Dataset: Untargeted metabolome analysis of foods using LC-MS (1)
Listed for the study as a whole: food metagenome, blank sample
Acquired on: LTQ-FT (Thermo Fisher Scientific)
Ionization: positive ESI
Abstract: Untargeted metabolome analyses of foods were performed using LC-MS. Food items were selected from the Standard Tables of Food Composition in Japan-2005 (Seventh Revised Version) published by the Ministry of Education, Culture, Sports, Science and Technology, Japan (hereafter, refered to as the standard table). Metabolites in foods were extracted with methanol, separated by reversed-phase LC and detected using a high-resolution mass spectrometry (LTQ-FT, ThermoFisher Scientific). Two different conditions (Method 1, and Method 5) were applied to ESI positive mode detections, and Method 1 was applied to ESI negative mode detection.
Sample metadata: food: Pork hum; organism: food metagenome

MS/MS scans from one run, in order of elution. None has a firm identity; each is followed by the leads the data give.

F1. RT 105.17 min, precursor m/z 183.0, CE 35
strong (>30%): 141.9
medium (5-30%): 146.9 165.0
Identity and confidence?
Reads as inorganic or metal-containing ion.

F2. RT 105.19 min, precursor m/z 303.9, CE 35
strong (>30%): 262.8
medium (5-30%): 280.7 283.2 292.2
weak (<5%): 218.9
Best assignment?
Reads as inorganic or metal-containing ion. The spectrum may be mixed.

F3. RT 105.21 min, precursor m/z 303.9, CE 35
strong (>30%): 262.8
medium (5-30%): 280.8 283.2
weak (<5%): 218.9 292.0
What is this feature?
Reads as inorganic or metal-containing ion. The spectrum may be mixed.

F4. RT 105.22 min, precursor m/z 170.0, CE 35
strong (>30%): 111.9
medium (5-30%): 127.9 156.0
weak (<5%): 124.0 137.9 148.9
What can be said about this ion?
Reads as inorganic or metal-containing ion. The spectrum may be mixed.

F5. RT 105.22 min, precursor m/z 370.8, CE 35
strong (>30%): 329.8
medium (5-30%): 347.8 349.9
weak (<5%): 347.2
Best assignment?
Reads as inorganic or metal-containing ion.

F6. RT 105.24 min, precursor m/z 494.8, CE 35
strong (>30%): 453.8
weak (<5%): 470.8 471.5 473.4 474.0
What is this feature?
Reads as inorganic or metal-containing ion.

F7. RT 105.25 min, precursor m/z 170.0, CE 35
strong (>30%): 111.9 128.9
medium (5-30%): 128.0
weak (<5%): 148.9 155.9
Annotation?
Reads as inorganic or metal-containing ion.

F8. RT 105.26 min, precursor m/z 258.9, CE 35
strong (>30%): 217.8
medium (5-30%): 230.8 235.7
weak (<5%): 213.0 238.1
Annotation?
Reads as inorganic or metal-containing ion.

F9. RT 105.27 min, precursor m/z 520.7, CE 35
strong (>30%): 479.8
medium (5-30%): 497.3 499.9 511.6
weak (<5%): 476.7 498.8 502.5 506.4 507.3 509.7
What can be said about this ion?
Reads as inorganic or metal-containing ion.

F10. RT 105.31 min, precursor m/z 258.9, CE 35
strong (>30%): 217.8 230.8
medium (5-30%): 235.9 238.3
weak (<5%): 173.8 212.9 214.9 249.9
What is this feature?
Reads as inorganic or metal-containing ion.

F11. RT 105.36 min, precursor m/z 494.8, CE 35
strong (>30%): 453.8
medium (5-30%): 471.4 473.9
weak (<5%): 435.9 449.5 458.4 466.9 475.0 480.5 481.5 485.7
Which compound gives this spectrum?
Reads as inorganic or metal-containing ion.

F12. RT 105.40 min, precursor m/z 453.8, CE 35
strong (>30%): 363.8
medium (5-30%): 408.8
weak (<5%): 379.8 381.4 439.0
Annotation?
Reads as inorganic or metal-containing ion.

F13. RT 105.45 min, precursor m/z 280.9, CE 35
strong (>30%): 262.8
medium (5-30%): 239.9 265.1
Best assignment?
Reads as inorganic or metal-containing ion.

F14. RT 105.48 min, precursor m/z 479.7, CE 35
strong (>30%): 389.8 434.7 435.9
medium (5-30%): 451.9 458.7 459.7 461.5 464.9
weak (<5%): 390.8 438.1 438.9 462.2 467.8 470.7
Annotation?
Reads as inorganic or metal-containing ion. The spectrum may be mixed.

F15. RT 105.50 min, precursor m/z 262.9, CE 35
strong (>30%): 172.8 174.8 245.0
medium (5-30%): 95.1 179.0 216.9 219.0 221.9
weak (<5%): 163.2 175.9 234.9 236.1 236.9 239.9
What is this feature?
Reads as inorganic or metal-containing ion. The spectrum may be mixed.

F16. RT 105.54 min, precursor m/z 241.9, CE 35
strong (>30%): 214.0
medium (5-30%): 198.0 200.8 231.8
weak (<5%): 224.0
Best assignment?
Reads as inorganic or metal-containing ion. The spectrum may be mixed.

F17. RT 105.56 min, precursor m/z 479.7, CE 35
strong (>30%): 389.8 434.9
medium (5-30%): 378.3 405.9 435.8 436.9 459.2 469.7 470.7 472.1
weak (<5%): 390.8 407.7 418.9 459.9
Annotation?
Reads as inorganic or metal-containing ion. The spectrum may be mixed.

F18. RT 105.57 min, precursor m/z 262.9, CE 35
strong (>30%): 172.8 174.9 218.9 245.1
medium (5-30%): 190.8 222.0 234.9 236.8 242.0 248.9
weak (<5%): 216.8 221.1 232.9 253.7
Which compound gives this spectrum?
Reads as inorganic or metal-containing ion.

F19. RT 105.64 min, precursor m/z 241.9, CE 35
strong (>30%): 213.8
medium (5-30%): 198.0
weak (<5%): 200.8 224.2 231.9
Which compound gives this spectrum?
Reads as inorganic or metal-containing ion. The spectrum may be mixed.

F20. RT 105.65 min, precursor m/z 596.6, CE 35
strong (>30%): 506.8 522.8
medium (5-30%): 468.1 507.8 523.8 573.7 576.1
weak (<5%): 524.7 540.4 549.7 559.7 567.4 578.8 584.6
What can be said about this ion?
Reads as inorganic or metal-containing ion.

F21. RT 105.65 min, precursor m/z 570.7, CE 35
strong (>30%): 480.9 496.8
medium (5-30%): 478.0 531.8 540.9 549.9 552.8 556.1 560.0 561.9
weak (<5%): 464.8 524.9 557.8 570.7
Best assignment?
Reads as inorganic or metal-containing ion.

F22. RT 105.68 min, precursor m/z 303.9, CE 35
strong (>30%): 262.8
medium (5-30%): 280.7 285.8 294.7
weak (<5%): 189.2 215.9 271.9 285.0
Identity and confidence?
Reads as inorganic or metal-containing ion.

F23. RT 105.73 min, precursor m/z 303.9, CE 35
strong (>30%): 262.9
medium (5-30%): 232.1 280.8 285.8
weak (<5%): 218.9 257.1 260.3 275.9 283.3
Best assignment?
Reads as inorganic or metal-containing ion.

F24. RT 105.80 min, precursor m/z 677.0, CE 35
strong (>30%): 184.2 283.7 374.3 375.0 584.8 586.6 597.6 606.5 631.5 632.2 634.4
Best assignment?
Reads as inorganic or metal-containing ion.
